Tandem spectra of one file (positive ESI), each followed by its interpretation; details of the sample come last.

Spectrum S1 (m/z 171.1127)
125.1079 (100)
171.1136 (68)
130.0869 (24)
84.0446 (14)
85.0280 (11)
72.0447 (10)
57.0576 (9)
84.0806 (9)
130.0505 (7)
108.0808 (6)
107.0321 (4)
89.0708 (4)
Small ions: 108.0808 C7H10N+, 85.0280 C4H5O2+, 84.0806 C5H10N+, 84.0446 C4H6NO+, 72.0447 C3H6NO+. Retention 332 s.

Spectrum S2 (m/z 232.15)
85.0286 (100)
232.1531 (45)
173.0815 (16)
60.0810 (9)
Small ions: 60.0810 C3H10N+. Retention 334 s.

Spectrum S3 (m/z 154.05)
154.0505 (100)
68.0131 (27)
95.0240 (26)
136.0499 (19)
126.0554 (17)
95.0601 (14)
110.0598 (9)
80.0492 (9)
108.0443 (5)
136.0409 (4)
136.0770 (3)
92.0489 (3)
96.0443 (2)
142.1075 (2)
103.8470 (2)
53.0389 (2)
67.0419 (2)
Small ions: 110.0598 C6H8NO+, 108.0443 C6H6NO+, 96.0443 C5H6NO+, 95.0240 C4H3N2O+, 80.0492 C5H6N+, 68.0131 C3H2NO+, 53.0389 C4H5+. Retention 335 s.

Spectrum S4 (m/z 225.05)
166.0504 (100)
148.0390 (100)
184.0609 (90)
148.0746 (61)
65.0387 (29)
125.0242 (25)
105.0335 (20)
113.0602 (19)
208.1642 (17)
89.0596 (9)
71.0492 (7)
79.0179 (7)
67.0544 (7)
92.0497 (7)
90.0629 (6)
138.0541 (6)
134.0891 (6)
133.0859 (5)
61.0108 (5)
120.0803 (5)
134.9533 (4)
Small ions: 92.0497 C6H6N+, 89.0596 C4H9O2+, 79.0179 C5H3O+, 71.0492 C4H7O+, 67.0544 C5H7+, 65.0387 C5H5+. Retention 335 s.

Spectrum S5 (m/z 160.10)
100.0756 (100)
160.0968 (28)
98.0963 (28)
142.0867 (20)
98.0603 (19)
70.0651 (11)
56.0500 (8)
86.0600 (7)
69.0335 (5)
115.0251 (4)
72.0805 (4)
Not annotated. Retention 336 s.

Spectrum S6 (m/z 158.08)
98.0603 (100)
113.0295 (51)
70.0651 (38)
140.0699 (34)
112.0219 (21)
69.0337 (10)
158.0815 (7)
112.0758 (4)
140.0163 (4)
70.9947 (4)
Small ions: 98.0603 C5H8NO+, 70.0651 C4H8N+, 69.0337 C4H5O+. Often a marker: 70.0651 (proline immonium); isomers are possible. Retention 337 s.

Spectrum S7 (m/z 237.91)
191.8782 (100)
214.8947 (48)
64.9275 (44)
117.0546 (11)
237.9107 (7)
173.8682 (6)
Likely inorganic or metal-containing ion. Retention 338 s.

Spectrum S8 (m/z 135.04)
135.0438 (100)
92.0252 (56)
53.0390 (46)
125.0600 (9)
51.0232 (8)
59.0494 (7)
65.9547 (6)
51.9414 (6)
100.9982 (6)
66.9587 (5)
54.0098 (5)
Small ions: 59.0494 C3H7O+, 51.0232 C4H3+. Retention 338 s.

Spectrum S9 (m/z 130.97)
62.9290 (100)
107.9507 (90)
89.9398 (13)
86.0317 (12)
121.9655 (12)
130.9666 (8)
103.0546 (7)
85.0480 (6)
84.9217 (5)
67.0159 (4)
Likely inorganic or metal-containing ion. Retention 338 s.

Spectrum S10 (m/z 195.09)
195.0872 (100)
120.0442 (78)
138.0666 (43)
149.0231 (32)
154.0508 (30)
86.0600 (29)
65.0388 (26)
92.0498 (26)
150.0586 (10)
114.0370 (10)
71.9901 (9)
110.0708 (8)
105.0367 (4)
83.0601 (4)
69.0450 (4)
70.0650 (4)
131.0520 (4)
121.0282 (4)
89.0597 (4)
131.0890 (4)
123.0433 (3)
Small ions: 138.0666 C6H8N3O+, 92.0498 C6H6N+, 86.0600 C4H8NO+, 70.0650 C4H8N+, 69.0450 C3H5N2+, 65.0388 C5H5+. Retention 339 s.

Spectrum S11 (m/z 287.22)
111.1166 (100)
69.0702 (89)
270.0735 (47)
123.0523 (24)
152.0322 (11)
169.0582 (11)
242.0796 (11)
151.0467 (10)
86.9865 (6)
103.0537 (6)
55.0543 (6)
Small ions: 111.1166 C8H15+, 69.0702 C5H9+, 55.0543 C4H7+. Retention 341 s.

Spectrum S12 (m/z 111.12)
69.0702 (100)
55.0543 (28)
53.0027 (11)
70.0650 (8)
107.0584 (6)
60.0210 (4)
Not annotated. Retention 341 s.

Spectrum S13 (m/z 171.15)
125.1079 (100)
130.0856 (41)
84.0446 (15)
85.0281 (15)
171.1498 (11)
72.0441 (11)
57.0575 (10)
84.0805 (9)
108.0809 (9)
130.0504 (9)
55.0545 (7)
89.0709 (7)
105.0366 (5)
Small ions: 89.0709 C3H9N2O+, 84.0805 C5H10N+, 84.0446 C4H6NO+, 72.0441 C3H6NO+, 55.0545 C4H7+. Often a marker: 84.0446 (glutamate or glutamine fragment); isomers are possible. Retention 341 s.

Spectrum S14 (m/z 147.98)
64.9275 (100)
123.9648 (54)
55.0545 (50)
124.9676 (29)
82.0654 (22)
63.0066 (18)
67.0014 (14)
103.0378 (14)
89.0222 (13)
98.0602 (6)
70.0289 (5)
Likely inorganic or metal-containing ion. A better scan would help confirm this. Retention 342 s.

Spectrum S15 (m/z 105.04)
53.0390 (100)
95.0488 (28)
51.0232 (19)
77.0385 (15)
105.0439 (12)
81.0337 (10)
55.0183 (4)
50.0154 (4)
Unknown. Retention 343 s.

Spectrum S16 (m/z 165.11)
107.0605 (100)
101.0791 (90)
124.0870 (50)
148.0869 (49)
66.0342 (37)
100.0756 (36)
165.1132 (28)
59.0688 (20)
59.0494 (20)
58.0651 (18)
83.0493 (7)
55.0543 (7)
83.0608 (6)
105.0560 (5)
Small ions: 83.0608 C4H7N2+, 58.0651 C3H8N+. Retention 343 s.

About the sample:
Source: Homo sapiens
MS platform: Q Exactive
Preparation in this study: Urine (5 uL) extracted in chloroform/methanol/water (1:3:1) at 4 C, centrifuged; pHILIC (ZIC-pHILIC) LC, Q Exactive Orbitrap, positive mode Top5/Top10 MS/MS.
This injection: clinical group: resistant hypertension patients; material: urine; method: pHILIC, Q Exactive, positive mode MS/MS; extract: chloroform/methanol/water (1:3:1); smoking: ExSmoker
Dataset: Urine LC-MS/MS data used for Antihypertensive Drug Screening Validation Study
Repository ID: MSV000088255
